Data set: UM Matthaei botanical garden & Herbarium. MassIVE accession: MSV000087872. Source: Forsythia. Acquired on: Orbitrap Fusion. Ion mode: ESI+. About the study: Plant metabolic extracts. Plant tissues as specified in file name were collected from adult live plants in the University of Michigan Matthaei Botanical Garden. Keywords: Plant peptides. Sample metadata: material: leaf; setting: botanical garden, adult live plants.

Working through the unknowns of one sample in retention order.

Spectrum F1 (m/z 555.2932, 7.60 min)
strong (>30%): 155.010 [C3H8O5P+] 313.274 [C19H37O3+]
medium (5-30%): 57.071 [C4H9+] 71.086 [C5H11+] 81.071 [C6H9+] 85.102 [C6H13+] 95.086 [C7H11+] 239.237 [C16H31O+] 317.064 [C9H18O10P+] 393.239
Result: Probably LPI 16:0, C25H49O12P, as [M+H-H2O]+. Confidence 0.72.

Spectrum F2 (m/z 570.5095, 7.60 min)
strong (>30%): 60.045 [C2H6NO+] 262.253 [C18H32N+] 280.263 [C18H34NO+] 552.499 [C34H66NO4+ loss of H2O]
medium (5-30%): 98.985 258.089 263.236 272.258 [C16H34NO2+] 298.274 534.487
Result: Likely formula C34H67NO5 ([M+H]+, ion C34H68NO5+). Confidence 0.99.

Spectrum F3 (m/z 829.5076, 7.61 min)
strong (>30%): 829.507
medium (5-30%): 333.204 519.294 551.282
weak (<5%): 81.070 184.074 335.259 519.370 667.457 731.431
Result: Low-mass fragments fit 81.070 C6H9+. Formula: undetermined. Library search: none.

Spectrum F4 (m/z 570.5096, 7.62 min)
strong (>30%): 60.045 [C2H6NO+] 262.253 [C18H32N+] 280.264 [C18H34NO+] 552.499 [C34H66NO4+ loss of H2O]
medium (5-30%): 95.086 [C7H11+] 245.227 [C18H29+] 263.237 [C18H31O+] 272.257 298.274 [C18H36NO2+] 534.489 [C34H64NO3+ loss of 2 H2O]
Result: Likely formula C34H67NO5 ([M+H]+, ion C34H68NO5+). Confidence 0.99.

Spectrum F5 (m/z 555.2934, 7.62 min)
strong (>30%): 155.010 [C3H8O5P+] 313.274 [C19H37O3+]
medium (5-30%): 57.071 [C4H9+] 71.086 [C5H11+] 81.071 [C6H9+] 95.086 [C7H11+] 98.985 [H4O4P+] 109.102 [C8H13+] 239.237 [C16H31O+] 317.063 [C9H18O10P+]
Result: Probably LPI 16:0, C25H49O12P, as [M+H-H2O]+. Confidence 0.72.

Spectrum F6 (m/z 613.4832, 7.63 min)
strong (>30%): 613.484 [C39H65O5+ precursor]
medium (5-30%): 81.070 [C6H9+] 95.086 [C7H11+] 109.102 [C8H13+] 135.117 [C10H15+] 259.206 [C18H27O+] 261.221 335.258 337.275 [C21H37O3+] 595.473 [C39H63O4+ loss of H2O]
Result: Composition C39H65O5+; not identified further. Likely class: Glycerolipids. Confidence 1.00.

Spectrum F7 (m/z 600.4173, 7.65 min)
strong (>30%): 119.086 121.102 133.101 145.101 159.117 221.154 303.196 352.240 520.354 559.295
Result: Low-mass fragments fit 159.117 C12H15+, 145.101 C11H13+, 133.101 C10H13+, 121.102 C9H13+, 119.086 C9H11+. Formula: undetermined. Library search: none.

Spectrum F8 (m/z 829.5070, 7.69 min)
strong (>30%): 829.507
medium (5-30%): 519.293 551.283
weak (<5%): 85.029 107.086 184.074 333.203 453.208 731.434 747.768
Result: Low-mass fragments fit 107.086 C8H11+, 85.029 C4H5O2+. Formula: undetermined. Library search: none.

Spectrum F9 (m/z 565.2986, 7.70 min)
strong (>30%): 287.037 [C9H12NaO9+] 289.053 [C9H14NaO9+] 491.225 [C24H36NaO9+ loss of C4H10O]
medium (5-30%): 243.048 [C8H12NaO7+] 245.063 [C8H14NaO7+] 282.279 310.310 447.237 [C23H36NaO7+] 565.298 [C28H46NaO10+ precursor]
weak (<5%): 317.246 [C19H34NaO2+]
Result: Best ion formula, uncertain: C28H46NaO10+. Confidence 0.51.

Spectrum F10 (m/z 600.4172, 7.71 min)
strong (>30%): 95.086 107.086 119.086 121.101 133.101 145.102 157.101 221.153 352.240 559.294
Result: Low-mass fragments fit 157.101 C12H13+, 145.102 C11H13+, 133.101 C10H13+, 121.101 C9H13+, 119.086 C9H11+, 107.086 C8H11+, 95.086 C7H11+. Formula: undetermined. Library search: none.

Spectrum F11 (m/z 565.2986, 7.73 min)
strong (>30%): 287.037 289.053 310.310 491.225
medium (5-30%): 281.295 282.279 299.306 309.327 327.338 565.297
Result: Best ion formula, uncertain: C28H46NaO10+.

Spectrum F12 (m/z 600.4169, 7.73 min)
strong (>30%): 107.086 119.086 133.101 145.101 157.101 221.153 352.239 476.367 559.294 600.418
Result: Low-mass fragments fit 157.101 C12H13+, 145.101 C11H13+, 133.101 C10H13+, 119.086 C9H11+, 107.086 C8H11+. Formula: undetermined. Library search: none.

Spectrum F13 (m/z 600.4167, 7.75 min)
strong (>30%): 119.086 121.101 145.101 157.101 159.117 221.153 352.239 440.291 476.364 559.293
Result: Low-mass fragments fit 159.117 C12H15+, 157.101 C12H13+, 145.101 C11H13+, 121.101 C9H13+, 119.086 C9H11+. Formula: undetermined. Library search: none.

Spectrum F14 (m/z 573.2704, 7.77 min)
strong (>30%): 313.274 390.182 [C23H24N3O3+]
medium (5-30%): 57.071 [C4H9+] 71.086 [C5H11+] 95.086 [C7H11+] 177.088 [C6H13N2O4+] 346.192 [C22H24N3O+] 391.190 [C23H25N3O3+•] 555.257 555.517
Result: Likely formula C32H36N4O6 ([M+H]+, ion C32H37N4O6+). A better scan would help confirm this. Confidence 0.72.

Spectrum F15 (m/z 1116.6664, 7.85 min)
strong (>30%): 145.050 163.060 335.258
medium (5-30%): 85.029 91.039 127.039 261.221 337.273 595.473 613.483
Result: Low-mass fragments fit 127.039 C6H7O3+, 91.039 C3H7O3+, 85.029 C4H5O2+. Formula: undetermined. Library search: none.

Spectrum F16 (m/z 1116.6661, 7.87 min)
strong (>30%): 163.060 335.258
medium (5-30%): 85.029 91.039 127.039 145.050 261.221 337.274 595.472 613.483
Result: Low-mass fragments fit 127.039 C6H7O3+, 91.039 C3H7O3+, 85.029 C4H5O2+. Formula: undetermined. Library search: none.

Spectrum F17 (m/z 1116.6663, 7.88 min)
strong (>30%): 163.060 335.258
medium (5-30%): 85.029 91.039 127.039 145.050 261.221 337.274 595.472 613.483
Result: Low-mass fragments fit 127.039 C6H7O3+, 91.039 C3H7O3+, 85.029 C4H5O2+. Formula: undetermined. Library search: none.

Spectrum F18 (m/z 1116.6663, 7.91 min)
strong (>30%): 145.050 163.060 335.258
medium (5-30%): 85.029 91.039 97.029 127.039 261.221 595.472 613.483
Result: Low-mass fragments fit 127.039 C6H7O3+, 97.029 C5H5O2+, 91.039 C3H7O3+, 85.029 C4H5O2+. Formula: undetermined. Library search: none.

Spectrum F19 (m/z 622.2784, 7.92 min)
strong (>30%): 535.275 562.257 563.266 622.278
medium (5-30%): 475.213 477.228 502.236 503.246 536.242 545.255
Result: Ranked ion formulas (unconfirmed): C36H41NNaO7+ (100% of fragment height). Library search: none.

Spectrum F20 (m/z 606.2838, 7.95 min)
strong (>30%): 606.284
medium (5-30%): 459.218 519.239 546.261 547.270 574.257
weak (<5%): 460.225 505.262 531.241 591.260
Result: Ranked ion formulas (unconfirmed): C31H45NO9P+ (97% of fragment height). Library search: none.

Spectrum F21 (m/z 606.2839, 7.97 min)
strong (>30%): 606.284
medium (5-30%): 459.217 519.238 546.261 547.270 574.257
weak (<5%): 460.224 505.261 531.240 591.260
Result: Ranked ion formulas (unconfirmed): C31H45NO9P+ (93% of fragment height). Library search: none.

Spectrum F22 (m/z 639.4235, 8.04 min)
strong (>30%): 513.319 [C29H46NaO6+] 553.350 [C32H50NaO6+ loss of C5H10O]
medium (5-30%): 171.014 207.099 [C10H16NaO3+] 247.131 [C13H20NaO3+] 333.203 [C18H30NaO4+] 579.259 593.379 606.283 639.423 [C37H60NaO7+ precursor]
Result: Best ion formula, uncertain: C37H60NaO7+. Confidence 0.60.

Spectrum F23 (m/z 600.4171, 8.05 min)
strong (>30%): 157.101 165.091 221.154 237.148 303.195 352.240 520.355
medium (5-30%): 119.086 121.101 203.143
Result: Low-mass fragments fit 121.101 C9H13+, 119.086 C9H11+. Formula: undetermined. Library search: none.

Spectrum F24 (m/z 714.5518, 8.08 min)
strong (>30%): 262.253 [C18H32N+]
medium (5-30%): 245.226 250.253 [C17H32N+] 272.258 [C16H34NO2+] 280.264 [C18H34NO+] 516.478 [C34H62NO2+] 534.488 [C34H64NO3+]
weak (<5%): 233.227 [C17H29+] 504.477 518.491
Result: A weak lead: HexCer 34:2;O3, C40H75NO9, [M+H]+. Confidence 0.63.

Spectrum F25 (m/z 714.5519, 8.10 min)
strong (>30%): 262.253 [C18H32N+]
medium (5-30%): 245.227 [C18H29+] 250.253 [C17H32N+] 272.259 [C16H34NO2+] 280.263 [C18H34NO+] 516.478 [C34H62NO2+] 518.494 [C34H64NO2+] 534.488 [C34H64NO3+]
weak (<5%): 233.226 504.480 [C33H62NO2+]
Result: A weak lead: HexCer 34:2;O3, C40H75NO9, [M+H]+. Confidence 0.63.

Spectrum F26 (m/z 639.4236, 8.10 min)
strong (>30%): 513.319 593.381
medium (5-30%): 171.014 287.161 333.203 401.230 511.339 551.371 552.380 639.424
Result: Precursor loses C2H6O to 593.381. Ranked ion formulas (unconfirmed): C34H59N2O9+ (96% of fragment height). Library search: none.

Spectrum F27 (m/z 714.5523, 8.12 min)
strong (>30%): 262.253 [C18H32N+]
medium (5-30%): 245.226 [C18H29+] 250.253 [C17H32N+] 272.259 [C16H34NO2+] 280.263 [C18H34NO+] 516.478 [C34H62NO2+] 534.489 [C34H64NO3+]
weak (<5%): 233.226 504.478 [C33H62NO2+] 518.494
Result: A weak lead: HexCer 34:2;O3, C40H75NO9, [M+H]+. Confidence 0.63.

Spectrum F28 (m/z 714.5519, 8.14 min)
strong (>30%): 262.253 [C18H32N+]
medium (5-30%): 245.226 [C18H29+] 250.253 [C17H32N+] 272.258 [C16H34NO2+] 280.264 [C18H34NO+] 516.478 [C34H62NO2+] 534.488 [C34H64NO3+]
weak (<5%): 233.227 504.478 [C33H62NO2+] 518.493 [C34H64NO2+]
Result: A weak lead: HexCer 34:2;O3, C40H75NO9, [M+H]+. Confidence 0.63.

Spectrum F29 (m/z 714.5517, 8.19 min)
strong (>30%): 262.253 [C18H32N+]
medium (5-30%): 245.226 [C18H29+] 250.253 [C17H32N+] 272.259 [C16H34NO2+] 280.264 [C18H34NO+] 516.478 [C34H62NO2+] 534.489 [C34H64NO3+]
weak (<5%): 121.101 504.478 [C33H62NO2+] 518.494 [C34H64NO2+]
Result: A weak lead: HexCer 34:2;O3, C40H75NO9, [M+H]+. Confidence 0.63.

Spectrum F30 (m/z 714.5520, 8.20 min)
strong (>30%): 262.253 [C18H32N+]
medium (5-30%): 245.226 [C18H29+] 250.253 [C17H32N+] 272.259 [C16H34NO2+] 280.264 [C18H34NO+] 516.478 [C34H62NO2+] 534.488 [C34H64NO3+]
weak (<5%): 233.227 [C17H29+] 504.477 [C33H62NO2+] 518.493 [C34H64NO2+]
Result: A weak lead: HexCer 34:2;O3, C40H75NO9, [M+H]+. Confidence 0.63.
